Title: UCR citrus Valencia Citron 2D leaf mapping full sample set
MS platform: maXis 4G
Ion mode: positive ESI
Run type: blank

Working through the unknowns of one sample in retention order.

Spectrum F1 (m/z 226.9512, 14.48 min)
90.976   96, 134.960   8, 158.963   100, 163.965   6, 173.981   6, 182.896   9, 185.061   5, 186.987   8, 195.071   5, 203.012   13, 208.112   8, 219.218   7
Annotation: Likely inorganic or metal-containing ion. Estimated probability 0.80.

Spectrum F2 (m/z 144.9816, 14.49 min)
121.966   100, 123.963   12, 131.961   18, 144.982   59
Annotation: Likely inorganic or metal-containing ion. Estimated probability 0.80.

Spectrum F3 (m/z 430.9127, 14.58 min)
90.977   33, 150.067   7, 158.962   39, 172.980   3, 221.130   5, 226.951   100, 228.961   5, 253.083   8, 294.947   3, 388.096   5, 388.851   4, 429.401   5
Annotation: Likely inorganic or metal-containing ion. Estimated probability 0.80.

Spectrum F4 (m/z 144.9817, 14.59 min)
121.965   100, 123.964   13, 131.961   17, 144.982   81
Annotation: Likely inorganic or metal-containing ion. Estimated probability 0.80.

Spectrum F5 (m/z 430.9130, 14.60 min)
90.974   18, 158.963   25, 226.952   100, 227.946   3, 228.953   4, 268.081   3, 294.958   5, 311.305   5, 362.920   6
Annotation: Likely inorganic or metal-containing ion. Estimated probability 0.80.

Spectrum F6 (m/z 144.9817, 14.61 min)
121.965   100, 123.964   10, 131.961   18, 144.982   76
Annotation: Likely inorganic or metal-containing ion. Estimated probability 0.80.

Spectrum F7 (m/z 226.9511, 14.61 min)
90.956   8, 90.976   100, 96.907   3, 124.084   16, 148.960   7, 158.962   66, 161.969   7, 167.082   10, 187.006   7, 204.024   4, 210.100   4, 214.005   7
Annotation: Likely salt cluster ion: C3HO4F3Na3+. Estimated probability 0.97.

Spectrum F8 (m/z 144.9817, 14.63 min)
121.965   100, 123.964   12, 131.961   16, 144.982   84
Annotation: Likely inorganic or metal-containing ion. Estimated probability 0.80.

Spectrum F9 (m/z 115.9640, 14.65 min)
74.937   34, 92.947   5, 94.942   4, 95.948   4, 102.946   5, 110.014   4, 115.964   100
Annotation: Likely inorganic or metal-containing ion. Estimated probability 0.80.

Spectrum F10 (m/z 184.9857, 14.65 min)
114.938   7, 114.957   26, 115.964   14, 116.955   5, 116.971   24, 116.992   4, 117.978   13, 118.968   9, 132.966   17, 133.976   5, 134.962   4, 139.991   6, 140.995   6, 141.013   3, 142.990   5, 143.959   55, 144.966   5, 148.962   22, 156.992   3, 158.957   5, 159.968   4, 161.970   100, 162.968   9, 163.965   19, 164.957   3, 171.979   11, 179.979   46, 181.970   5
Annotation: Likely inorganic or metal-containing ion. Estimated probability 0.80.

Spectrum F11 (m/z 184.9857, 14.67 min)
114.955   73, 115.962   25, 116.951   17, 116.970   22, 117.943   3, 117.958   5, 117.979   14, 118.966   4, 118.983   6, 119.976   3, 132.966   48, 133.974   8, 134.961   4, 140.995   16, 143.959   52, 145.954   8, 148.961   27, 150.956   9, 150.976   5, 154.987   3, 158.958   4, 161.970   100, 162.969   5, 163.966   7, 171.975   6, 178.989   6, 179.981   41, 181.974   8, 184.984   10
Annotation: Likely inorganic or metal-containing ion. Estimated probability 0.80.

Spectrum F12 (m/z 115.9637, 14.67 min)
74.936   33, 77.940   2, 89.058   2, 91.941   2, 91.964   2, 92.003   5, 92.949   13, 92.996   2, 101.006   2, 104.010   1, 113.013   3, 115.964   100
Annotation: Likely inorganic or metal-containing ion. This scan alone may not settle the call. Estimated probability 0.77.

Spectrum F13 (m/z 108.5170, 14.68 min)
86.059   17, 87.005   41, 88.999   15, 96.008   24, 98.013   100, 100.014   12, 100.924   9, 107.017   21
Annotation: No annotation.

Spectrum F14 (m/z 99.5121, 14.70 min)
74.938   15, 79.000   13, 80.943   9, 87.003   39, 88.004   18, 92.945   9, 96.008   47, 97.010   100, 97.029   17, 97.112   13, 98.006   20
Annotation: Not annotated.

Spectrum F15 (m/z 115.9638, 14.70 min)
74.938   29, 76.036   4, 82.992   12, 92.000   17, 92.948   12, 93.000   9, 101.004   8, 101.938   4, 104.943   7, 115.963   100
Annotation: Likely inorganic or metal-containing ion. This scan alone may not settle the call. Estimated probability 0.76.

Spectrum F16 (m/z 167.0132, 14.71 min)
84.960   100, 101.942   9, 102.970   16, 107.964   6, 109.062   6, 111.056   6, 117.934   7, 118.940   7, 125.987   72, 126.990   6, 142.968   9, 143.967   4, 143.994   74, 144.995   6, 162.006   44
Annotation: Likely inorganic or metal-containing ion. Estimated probability 0.80.
